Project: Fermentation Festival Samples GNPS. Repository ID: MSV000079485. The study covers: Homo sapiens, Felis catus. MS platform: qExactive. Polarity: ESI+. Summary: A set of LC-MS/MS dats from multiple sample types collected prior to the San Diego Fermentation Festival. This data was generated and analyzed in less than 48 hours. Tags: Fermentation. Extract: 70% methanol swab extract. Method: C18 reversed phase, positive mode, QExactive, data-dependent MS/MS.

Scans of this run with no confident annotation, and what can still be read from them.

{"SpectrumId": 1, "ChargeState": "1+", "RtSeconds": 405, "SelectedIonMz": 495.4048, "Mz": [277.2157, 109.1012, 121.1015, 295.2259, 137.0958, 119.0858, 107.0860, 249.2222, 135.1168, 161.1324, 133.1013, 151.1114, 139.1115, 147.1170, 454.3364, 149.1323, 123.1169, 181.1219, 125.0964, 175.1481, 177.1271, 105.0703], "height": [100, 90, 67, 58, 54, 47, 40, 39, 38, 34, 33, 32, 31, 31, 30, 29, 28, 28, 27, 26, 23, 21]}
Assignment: Small ions: 161.1324 C12H17+, 149.1323 C11H17+, 147.1170 C11H15+, 135.1168 C10H15+, 133.1013 C10H13+, 125.0964 C8H13O+, 123.1169 C9H15+, 121.1015 C9H13+, 119.0858 C9H11+, 109.1012 C8H13+, 107.0860 C8H11+, 105.0703 C8H9+.

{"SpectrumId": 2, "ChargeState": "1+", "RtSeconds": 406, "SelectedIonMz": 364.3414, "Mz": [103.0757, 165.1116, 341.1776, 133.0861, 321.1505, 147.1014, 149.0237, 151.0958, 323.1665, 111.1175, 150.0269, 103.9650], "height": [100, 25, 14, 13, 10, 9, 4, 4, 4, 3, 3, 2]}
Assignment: Small ions: 133.0861 C6H13O3+, 103.0757 C5H11O2+.

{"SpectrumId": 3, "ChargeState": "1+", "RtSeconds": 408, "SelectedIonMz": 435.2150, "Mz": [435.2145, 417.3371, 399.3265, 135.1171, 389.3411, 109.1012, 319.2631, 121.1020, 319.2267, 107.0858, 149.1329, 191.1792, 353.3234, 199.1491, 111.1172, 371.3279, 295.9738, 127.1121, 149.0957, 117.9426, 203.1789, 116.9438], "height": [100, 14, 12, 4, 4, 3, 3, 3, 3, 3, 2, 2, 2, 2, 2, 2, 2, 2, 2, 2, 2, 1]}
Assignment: Small ions: 149.1329 C11H17+, 135.1171 C10H15+, 127.1121 C8H15O+, 111.1172 C8H15+, 109.1012 C8H13+, 107.0858 C8H11+.

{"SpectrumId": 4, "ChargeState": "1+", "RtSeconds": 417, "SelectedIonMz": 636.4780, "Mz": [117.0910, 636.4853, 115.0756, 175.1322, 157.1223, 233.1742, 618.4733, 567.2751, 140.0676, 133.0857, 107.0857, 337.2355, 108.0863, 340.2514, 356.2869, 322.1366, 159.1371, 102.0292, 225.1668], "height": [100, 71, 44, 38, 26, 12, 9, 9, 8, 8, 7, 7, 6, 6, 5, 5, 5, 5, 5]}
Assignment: Small ions: 157.1223 C9H17O2+, 117.0910 C6H13O2+, 115.0756 C6H11O2+, 107.0857 C8H11+.

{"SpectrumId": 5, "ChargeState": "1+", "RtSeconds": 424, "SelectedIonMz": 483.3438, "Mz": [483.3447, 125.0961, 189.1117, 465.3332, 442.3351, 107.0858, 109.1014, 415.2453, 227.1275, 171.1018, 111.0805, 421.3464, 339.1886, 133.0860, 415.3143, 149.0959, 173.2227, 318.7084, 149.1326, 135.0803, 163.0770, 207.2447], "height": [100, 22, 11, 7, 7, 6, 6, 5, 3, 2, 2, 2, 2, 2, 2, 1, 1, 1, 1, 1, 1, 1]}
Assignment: Small ions: 171.1018 C9H15O3+, 149.1326 C11H17+, 149.0959 C10H13O+, 135.0803 C9H11O+, 133.0860 C6H13O3+, 125.0961 C8H13O+, 111.0805 C7H11O+, 109.1014 C8H13+, 107.0858 C8H11+.

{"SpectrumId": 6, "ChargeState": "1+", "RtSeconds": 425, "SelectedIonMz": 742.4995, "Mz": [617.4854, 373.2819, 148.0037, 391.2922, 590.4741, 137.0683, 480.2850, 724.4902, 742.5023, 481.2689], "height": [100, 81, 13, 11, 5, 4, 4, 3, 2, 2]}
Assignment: No annotation.

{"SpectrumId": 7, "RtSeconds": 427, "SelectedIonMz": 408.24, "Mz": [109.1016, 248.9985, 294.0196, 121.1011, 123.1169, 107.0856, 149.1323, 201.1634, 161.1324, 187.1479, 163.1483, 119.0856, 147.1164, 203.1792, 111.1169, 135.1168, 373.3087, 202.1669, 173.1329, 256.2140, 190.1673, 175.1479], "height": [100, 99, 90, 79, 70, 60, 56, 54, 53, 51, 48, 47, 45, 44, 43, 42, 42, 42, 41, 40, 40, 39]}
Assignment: Small ions: 173.1329 C13H17+, 163.1483 C12H19+, 161.1324 C12H17+, 149.1323 C11H17+, 147.1164 C11H15+, 135.1168 C10H15+, 123.1169 C9H15+, 121.1011 C9H13+, 119.0856 C9H11+, 111.1169 C8H15+, 109.1016 C8H13+, 107.0856 C8H11+.

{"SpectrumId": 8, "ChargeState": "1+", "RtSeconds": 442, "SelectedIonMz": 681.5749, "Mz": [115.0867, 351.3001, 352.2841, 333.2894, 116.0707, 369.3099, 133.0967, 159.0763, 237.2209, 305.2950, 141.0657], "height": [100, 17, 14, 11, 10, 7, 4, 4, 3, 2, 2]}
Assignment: Small ions: 116.0707 C5H10NO2+, 115.0867 C5H11N2O+.

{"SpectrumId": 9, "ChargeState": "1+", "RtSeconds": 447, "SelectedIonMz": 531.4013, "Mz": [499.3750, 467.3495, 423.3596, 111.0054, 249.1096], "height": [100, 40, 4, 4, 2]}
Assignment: Unknown.

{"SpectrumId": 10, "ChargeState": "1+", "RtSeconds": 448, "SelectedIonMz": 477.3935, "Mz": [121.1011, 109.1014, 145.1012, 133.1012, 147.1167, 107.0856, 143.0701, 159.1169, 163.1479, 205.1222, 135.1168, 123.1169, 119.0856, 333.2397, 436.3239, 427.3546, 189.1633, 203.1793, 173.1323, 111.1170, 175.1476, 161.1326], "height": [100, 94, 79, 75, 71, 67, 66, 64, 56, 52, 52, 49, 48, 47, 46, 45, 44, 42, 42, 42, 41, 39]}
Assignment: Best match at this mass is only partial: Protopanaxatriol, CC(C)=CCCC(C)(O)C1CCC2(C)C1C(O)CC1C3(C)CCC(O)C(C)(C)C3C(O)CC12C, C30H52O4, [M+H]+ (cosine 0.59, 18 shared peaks). Small ions: 173.1323 C13H17+, 163.1479 C12H19+, 161.1326 C12H17+, 159.1169 C12H15+, 147.1167 C11H15+, 145.1012 C11H13+, 143.0701 C7H11O3+, 135.1168 C10H15+, 133.1012 C10H13+, 123.1169 C9H15+, 121.1011 C9H13+, 119.0856 C9H11+, 111.1170 C8H15+, 109.1014 C8H13+, 107.0856 C8H11+.

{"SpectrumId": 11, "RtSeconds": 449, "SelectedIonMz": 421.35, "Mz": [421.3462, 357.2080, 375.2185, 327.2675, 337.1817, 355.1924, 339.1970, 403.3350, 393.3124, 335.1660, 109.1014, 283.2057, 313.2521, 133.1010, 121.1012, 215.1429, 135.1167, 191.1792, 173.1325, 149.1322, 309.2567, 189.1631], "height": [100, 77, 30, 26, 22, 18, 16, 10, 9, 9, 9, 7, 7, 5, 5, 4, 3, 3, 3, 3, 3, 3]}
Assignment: Small ions: 133.1010 C10H13+, 121.1012 C9H13+, 109.1014 C8H13+.

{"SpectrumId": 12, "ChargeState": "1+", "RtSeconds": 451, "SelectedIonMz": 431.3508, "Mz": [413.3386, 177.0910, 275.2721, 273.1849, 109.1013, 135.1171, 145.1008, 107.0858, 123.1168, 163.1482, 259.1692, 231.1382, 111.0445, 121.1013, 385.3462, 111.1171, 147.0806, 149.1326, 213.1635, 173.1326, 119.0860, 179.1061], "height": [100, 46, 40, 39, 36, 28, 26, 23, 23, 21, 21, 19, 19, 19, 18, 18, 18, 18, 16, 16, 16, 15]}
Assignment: Small ions: 173.1326 C13H17+, 163.1482 C12H19+, 149.1326 C11H17+, 145.1008 C11H13+, 135.1171 C10H15+, 123.1168 C9H15+, 121.1013 C9H13+, 119.0860 C9H11+, 111.1171 C8H15+, 111.0445 C6H7O2+, 109.1013 C8H13+, 107.0858 C8H11+.

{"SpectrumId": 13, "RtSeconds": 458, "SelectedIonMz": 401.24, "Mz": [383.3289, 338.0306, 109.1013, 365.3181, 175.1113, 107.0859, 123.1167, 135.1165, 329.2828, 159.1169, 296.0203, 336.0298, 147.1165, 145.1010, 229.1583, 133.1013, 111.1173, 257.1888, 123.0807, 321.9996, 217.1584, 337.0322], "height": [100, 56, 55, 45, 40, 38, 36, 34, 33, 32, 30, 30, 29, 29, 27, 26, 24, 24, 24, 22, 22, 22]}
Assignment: Small ions: 159.1169 C12H15+, 147.1165 C11H15+, 145.1010 C11H13+, 135.1165 C10H15+, 133.1013 C10H13+, 123.1167 C9H15+, 123.0807 C8H11O+, 111.1173 C8H15+, 109.1013 C8H13+, 107.0859 C8H11+.

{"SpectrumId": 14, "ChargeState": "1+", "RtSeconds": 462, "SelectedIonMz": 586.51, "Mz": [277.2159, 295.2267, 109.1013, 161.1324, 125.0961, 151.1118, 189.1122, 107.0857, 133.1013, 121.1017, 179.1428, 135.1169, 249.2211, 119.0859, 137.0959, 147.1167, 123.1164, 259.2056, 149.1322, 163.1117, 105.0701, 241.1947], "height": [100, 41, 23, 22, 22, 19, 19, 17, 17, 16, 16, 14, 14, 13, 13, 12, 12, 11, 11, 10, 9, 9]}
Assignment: Small ions: 163.1117 C11H15O+, 161.1324 C12H17+, 151.1118 C10H15O+, 149.1322 C11H17+, 147.1167 C11H15+, 137.0959 C9H13O+, 135.1169 C10H15+, 133.1013 C10H13+, 125.0961 C8H13O+, 123.1164 C9H15+, 121.1017 C9H13+, 119.0859 C9H11+, 109.1013 C8H13+, 107.0857 C8H11+, 105.0701 C8H9+.

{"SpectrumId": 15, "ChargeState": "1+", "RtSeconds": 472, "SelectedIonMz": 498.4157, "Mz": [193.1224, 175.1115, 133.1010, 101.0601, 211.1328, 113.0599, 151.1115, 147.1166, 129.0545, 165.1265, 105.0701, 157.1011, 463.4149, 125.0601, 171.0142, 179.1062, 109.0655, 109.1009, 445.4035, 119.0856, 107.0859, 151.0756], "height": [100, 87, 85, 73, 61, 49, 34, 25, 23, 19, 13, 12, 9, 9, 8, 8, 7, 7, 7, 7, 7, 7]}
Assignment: Small ions: 157.1011 C12H13+, 147.1166 C11H15+, 133.1010 C10H13+, 129.0545 C6H9O3+, 125.0601 C7H9O2+, 119.0856 C9H11+, 113.0599 C6H9O2+, 109.1009 C8H13+, 109.0655 C7H9O+, 107.0859 C8H11+, 105.0701 C8H9+, 101.0601 C5H9O2+.

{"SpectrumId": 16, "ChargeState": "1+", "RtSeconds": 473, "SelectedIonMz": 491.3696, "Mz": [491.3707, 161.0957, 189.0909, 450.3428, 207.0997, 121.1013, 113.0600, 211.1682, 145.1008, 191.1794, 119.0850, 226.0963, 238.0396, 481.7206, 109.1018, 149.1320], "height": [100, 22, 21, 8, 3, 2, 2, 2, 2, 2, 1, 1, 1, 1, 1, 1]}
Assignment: Small ions: 149.1320 C11H17+, 145.1008 C11H13+, 121.1013 C9H13+, 119.0850 C9H11+, 113.0600 C6H9O2+, 109.1018 C8H13+.

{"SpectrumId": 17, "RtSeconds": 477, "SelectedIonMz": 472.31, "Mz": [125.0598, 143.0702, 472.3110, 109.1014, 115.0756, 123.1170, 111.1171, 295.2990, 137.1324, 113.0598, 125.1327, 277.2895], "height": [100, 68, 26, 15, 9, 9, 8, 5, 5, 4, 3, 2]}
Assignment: Small ions: 143.0702 C7H11O3+, 125.0598 C7H9O2+, 123.1170 C9H15+, 115.0756 C6H11O2+, 111.1171 C8H15+, 109.1014 C8H13+.

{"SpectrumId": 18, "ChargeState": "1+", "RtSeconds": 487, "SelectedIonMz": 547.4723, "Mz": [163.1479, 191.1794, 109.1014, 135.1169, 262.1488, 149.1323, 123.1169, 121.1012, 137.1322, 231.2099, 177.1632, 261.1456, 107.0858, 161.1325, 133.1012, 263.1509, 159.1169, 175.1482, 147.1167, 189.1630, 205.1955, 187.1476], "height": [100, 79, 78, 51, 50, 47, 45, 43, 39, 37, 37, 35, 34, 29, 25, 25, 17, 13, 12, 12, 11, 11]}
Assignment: Small ions: 163.1479 C12H19+, 161.1325 C12H17+, 159.1169 C12H15+, 149.1323 C11H17+, 147.1167 C11H15+, 137.1322 C10H17+, 135.1169 C10H15+, 133.1012 C10H13+, 123.1169 C9H15+, 121.1012 C9H13+, 109.1014 C8H13+, 107.0858 C8H11+.

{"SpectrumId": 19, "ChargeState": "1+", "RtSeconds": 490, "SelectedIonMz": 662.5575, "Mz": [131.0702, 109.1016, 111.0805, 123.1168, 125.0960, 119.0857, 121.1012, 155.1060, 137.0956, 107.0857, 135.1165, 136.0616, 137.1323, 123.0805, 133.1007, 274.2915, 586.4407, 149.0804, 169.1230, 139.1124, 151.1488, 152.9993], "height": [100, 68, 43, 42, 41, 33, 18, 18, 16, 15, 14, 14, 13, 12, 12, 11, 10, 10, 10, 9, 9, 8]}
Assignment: Small ions: 169.1230 C10H17O2+, 151.1488 C11H19+, 139.1124 C9H15O+, 137.1323 C10H17+, 135.1165 C10H15+, 133.1007 C10H13+, 131.0702 C6H11O3+, 125.0960 C8H13O+, 123.1168 C9H15+, 123.0805 C8H11O+, 121.1012 C9H13+, 119.0857 C9H11+, 111.0805 C7H11O+, 109.1016 C8H13+, 107.0857 C8H11+.

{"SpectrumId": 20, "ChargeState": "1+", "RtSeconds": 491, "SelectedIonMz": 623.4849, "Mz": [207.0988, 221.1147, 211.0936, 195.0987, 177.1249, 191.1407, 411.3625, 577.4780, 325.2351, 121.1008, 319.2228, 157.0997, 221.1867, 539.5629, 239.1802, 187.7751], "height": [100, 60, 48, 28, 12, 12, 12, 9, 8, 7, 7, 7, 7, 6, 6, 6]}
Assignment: Small ions: 121.1008 C9H13+.

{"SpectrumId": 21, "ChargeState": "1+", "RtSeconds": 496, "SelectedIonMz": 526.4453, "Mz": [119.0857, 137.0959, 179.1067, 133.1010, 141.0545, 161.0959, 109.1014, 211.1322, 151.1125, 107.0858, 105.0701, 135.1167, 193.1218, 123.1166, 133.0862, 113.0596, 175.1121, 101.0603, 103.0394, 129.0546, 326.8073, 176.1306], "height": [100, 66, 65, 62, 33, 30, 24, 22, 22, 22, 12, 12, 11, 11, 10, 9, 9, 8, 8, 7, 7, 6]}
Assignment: Small ions: 141.0545 C7H9O3+, 137.0959 C9H13O+, 135.1167 C10H15+, 133.1010 C10H13+, 133.0862 C6H13O3+, 129.0546 C6H9O3+, 123.1166 C9H15+, 119.0857 C9H11+, 113.0596 C6H9O2+, 109.1014 C8H13+, 107.0858 C8H11+, 105.0701 C8H9+, 103.0394 C4H7O3+, 101.0603 C5H9O2+.

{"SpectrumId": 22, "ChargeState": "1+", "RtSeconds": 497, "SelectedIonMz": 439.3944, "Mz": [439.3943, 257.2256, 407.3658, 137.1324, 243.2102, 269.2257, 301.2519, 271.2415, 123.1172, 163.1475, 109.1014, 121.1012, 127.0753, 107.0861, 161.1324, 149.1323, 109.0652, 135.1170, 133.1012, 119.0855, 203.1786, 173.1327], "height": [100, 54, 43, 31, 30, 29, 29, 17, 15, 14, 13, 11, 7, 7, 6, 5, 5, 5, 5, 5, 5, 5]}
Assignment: Small ions: 173.1327 C13H17+, 163.1475 C12H19+, 161.1324 C12H17+, 149.1323 C11H17+, 137.1324 C10H17+, 135.1170 C10H15+, 133.1012 C10H13+, 127.0753 C7H11O2+, 123.1172 C9H15+, 121.1012 C9H13+, 119.0855 C9H11+, 109.1014 C8H13+, 109.0652 C7H9O+, 107.0861 C8H11+.
